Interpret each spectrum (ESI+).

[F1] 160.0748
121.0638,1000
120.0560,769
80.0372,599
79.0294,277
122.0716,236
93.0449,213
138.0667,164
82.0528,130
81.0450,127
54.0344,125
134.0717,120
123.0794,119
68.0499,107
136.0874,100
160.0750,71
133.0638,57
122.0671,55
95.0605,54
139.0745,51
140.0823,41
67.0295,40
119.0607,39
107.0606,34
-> Fragments with one fitting formula: 93.0449 C5H5N2+, 68.0499 C4H6N+, 54.0344 C3H4N+. Elutes at 523 s.

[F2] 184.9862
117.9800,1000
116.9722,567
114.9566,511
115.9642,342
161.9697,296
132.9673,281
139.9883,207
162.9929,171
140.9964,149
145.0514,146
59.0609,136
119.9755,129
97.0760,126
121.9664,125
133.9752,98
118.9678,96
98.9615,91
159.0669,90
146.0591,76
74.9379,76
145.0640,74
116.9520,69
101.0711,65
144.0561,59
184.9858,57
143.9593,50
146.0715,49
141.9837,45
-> Reads as inorganic or metal-containing ion. Confidence 0.80. Elutes at 524 s.

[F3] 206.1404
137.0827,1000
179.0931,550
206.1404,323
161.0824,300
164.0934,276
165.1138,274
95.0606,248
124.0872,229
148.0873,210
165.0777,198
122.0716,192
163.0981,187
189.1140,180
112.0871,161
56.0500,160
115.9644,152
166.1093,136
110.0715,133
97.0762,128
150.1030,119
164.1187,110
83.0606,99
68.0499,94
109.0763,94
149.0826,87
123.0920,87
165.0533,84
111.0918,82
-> Ion formula probably C10H16N5+. Confidence 0.68. Elutes at 525 s.
Fragment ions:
56.0500 C3H6N+ loss of C7H10N4
68.0499 C4H6N+ loss of C6H10N4
83.0606 C4H7N2+ loss of C6H9N3
95.0606 C5H7N2+ loss of C5H9N3
97.0762 C5H9N2+ loss of C5H7N3
109.0763 C6H9N2+ loss of C4H7N3
110.0715 C5H8N3+ loss of C5H8N2
111.0918 C6H11N2+ loss of C4H5N3
112.0871 C5H10N3+ loss of C5H6N2
122.0716 C6H8N3+ loss of C4H8N2
123.0920 C7H11N2+ loss of C3H5N3
124.0872 C6H10N3+ loss of C4H6N2
137.0827 C6H9N4+ loss of C4H7N
148.0873 C8H10N3+ loss of C2H6N2
149.0826 C7H9N4+ loss of C3H7N
150.1030 C8H12N3+ loss of C2H4N2
161.0824 C8H9N4+ loss of C2H7N
163.0981 C8H11N4+ loss of C2H5N
164.0934 C7H10N5+ loss of C3H6
164.1187 C9H14N3+ loss of CH2N2
165.1138 C8H13N4+ loss of C2H3N
166.1093 C7H12N5+ loss of C3H4
189.1140 C10H13N4+ loss of NH3
206.1404 precursor

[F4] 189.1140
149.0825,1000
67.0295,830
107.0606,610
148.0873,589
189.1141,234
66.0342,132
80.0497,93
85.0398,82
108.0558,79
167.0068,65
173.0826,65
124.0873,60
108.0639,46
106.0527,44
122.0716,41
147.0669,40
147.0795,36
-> Ion formula probably C10H13N4+. Confidence 0.69. Elutes at 529 s.
Fragment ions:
66.0342 C4H4N+ loss of C6H9N3
67.0295 C3H3N2+ loss of C7H10N2
80.0497 C5H6N+ loss of C5H7N3
107.0606 C6H7N2+ loss of C4H6N2
108.0558 C5H6N3+ loss of C5H7N
122.0716 C6H8N3+ loss of C4H5N
124.0873 C6H10N3+ loss of C4H3N
148.0873 C8H10N3+ loss of C2H3N
149.0825 C7H9N4+ loss of C3H4
173.0826 C9H9N4+ loss of CH4
189.1141 precursor

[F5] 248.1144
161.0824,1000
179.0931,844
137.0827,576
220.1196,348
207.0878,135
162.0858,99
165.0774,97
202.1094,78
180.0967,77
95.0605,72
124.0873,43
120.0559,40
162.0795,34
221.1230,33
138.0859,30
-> Ion formula probably C11H14N5O2+. Confidence 0.61. Elutes at 529 s.
Fragment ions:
95.0605 C5H7N2+ loss of C6H7N3O2
124.0873 C6H10N3+ loss of C5H4N2O2
137.0827 C6H9N4+ loss of C5H5NO2
161.0824 C8H9N4+ loss of C3H5NO2
165.0774 C7H9N4O+ loss of C4H5NO
179.0931 C8H11N4O+ loss of C3H3NO
202.1094 C10H12N5+ loss of CH2O2
207.0878 C9H11N4O2+ loss of C2H3N
220.1196 C10H14N5O+ loss of CO

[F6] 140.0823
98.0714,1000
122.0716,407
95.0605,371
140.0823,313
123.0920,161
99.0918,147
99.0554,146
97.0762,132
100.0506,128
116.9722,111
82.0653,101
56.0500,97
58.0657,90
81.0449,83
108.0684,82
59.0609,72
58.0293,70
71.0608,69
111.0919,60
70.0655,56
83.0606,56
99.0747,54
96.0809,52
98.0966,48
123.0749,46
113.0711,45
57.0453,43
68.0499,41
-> Ion C6H10N3O+, likely [M+H]+ of C6H9N3O; structure open. Confidence 0.84. Elutes at 531 s.
Fragment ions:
56.0500 C3H6N+ loss of C3H4N2O
57.0453 C2H5N2+ loss of C4H5NO
58.0293 C2H4NO+ loss of C4H6N2
58.0657 C3H8N+ loss of C3H2N2O
59.0609 C2H7N2+ loss of C4H3NO
68.0499 C4H6N+ loss of C2H4N2O
70.0655 C4H8N+ loss of C2H2N2O
71.0608 C3H7N2+ loss of C3H3NO
81.0449 C4H5N2+ loss of C2H5NO
82.0653 C5H8N+ loss of CH2N2O
83.0606 C4H7N2+ loss of C2H3NO
95.0605 C5H7N2+ loss of CH3NO
97.0762 C5H9N2+ loss of HNCO
98.0714 C4H8N3+ loss of C2H2O
99.0554 C4H7N2O+ loss of C2H3N
100.0506 C3H6N3O+ loss of C3H4
113.0711 C5H9N2O+ loss of HCN
122.0716 C6H8N3+ loss of H2O
140.0823 precursor

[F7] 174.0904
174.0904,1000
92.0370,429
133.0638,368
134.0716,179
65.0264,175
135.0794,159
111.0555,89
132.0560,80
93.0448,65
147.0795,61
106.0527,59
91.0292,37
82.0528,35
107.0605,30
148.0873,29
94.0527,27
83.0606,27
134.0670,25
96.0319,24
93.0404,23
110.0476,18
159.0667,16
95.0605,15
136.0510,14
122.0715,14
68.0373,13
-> Losses from the precursor: HCN to 147.0795. Fragments with one fitting formula: 107.0605 C6H7N2+. Elutes at 531 s.

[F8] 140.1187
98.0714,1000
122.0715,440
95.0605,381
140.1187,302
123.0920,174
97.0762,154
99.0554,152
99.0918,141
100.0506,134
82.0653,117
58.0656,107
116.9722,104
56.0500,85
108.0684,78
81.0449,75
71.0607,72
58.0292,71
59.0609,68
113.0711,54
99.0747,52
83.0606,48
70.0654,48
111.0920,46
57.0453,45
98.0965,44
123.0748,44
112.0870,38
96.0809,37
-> Ion C7H14N3+, likely [M+H]+ of C7H13N3; structure open. Confidence 0.87. Elutes at 531 s.
Fragment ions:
56.0500 C3H6N+ loss of C4H8N2
57.0453 C2H5N2+ loss of C5H9N
58.0656 C3H8N+ loss of C4H6N2
59.0609 C2H7N2+ loss of C5H7N
70.0654 C4H8N+ loss of C3H6N2
71.0607 C3H7N2+ loss of C4H7N
81.0449 C4H5N2+ loss of C3H9N
82.0653 C5H8N+ loss of C2H6N2
83.0606 C4H7N2+ loss of C3H7N
95.0605 C5H7N2+ loss of C2H7N
97.0762 C5H9N2+ loss of C2H5N
98.0714 C4H8N3+ loss of C3H6
98.0965 C6H12N+ loss of CH2N2
99.0918 C5H11N2+ loss of C2H3N
111.0920 C6H11N2+ loss of CH3N
123.0920 C7H11N2+ loss of NH3
140.1187 precursor

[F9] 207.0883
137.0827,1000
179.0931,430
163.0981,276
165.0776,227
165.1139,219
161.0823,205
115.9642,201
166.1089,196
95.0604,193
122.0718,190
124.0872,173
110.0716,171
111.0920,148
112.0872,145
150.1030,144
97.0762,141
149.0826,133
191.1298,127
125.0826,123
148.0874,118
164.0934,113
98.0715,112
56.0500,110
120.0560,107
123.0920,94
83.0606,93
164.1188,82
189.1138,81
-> Ion C9H11N4O2+, likely [M+H]+ of C9H10N4O2; structure open. A better scan would help confirm this. Confidence 0.77. Elutes at 534 s.
Fragment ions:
56.0500 C3H6N+ loss of C6H5N3O2
83.0606 C4H7N2+ loss of C5H4N2O2
95.0604 C5H7N2+ loss of C4H4N2O2
97.0762 C5H9N2+ loss of C4H2N2O2
98.0715 C4H8N3+ loss of C5H3NO2
110.0716 C5H8N3+ loss of C4H3NO2
111.0920 C6H11N2+ loss of C3N2O2
120.0560 C6H6N3+ loss of C3H5NO2
122.0718 C6H8N3+ loss of C3H3NO2
123.0920 C7H11N2+ loss of C2N2O2
124.0872 C6H10N3+ loss of C3HNO2
125.0826 C5H9N4+ loss of C4H2O2
137.0827 C6H9N4+ loss of C3H2O2
148.0874 C8H10N3+ loss of CHNO2
149.0826 C7H9N4+ loss of C2H2O2
161.0823 C8H9N4+ loss of CH2O2
163.0981 C8H11N4+ loss of CO2
165.0776 C7H9N4O+ loss of C2H2O
179.0931 C8H11N4O+ loss of CO

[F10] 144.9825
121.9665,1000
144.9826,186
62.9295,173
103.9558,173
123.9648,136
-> Reads as inorganic or metal-containing ion. Confidence 0.80. Elutes at 537 s.

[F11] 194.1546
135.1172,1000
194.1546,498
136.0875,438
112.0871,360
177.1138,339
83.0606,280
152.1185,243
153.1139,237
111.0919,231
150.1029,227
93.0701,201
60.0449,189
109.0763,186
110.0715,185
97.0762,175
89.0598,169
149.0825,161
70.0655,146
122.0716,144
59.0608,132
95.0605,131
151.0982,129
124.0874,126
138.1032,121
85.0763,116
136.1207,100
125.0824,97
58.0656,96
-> Ion formula probably C12H20NO+. This spectrum alone may not be enough to confirm it. Elutes at 539 s.

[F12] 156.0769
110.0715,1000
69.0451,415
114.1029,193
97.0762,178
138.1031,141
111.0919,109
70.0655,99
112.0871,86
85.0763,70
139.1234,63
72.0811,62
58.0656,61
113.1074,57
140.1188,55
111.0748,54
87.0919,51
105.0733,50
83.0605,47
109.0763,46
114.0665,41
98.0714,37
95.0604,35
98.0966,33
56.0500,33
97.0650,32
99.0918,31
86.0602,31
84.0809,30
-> Tentatively histidine, NC(Cc1c[nH]cn1)C(=O)O (C6H9N3O2, [M+H]+). Confidence 0.63. Elutes at 539 s.
Chance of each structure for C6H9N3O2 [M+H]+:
histidine, NC(Cc1c[nH]cn1)C(=O)O, p=0.63
not listed, p=0.37
Fragment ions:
58.0656 C3H8N+ loss of C3H2N2O2
69.0451 C3H5N2+ loss of C3H5NO2
70.0655 C4H8N+ loss of C2H2N2O2
72.0811 C4H10N+ loss of C2N2O2
83.0605 C4H7N2+ loss of C2H3NO2
85.0763 C4H9N2+ loss of C2HNO2
97.0762 C5H9N2+ loss of CHNO2
110.0715 C5H8N3+ loss of CH2O2
112.0871 C5H10N3+ loss of CO2
114.0665 C4H8N3O+ loss of C2H2O

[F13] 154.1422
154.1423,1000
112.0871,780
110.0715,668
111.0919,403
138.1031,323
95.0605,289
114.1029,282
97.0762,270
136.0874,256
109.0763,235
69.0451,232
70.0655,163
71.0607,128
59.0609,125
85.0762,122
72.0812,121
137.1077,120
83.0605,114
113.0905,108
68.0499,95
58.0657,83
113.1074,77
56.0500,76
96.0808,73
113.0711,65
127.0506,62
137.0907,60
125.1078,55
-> Composition C9H17N2+; not identified further. What was isolated is the M+1 isotope of that ion. Confidence 0.93. Elutes at 540 s.

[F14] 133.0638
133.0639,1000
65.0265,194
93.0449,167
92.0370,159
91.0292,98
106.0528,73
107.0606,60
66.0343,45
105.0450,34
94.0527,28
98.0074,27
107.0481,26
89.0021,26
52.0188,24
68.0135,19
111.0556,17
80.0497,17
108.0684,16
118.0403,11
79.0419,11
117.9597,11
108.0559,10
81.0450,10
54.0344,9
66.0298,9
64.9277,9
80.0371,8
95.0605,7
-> Losses from the precursor: HCN to 106.0528. Fragments with one fitting formula: 105.0450 C6H5N2+, 93.0449 C5H5N2+, 91.0292 C5H3N2+, 66.0343 C4H4N+. Elutes at 540 s.

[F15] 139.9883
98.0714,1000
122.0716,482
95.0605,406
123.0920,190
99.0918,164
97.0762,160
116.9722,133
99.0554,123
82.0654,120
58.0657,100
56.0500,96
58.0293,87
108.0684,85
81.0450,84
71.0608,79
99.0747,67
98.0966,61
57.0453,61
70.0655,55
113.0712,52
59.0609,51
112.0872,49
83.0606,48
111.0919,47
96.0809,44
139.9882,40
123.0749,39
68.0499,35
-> No annotation. Elutes at 543 s.

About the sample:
MS platform: Q Exactive
Sample: run type: pooled QC
Data set: Nicotine Feeding Response Metabolomics
Accession: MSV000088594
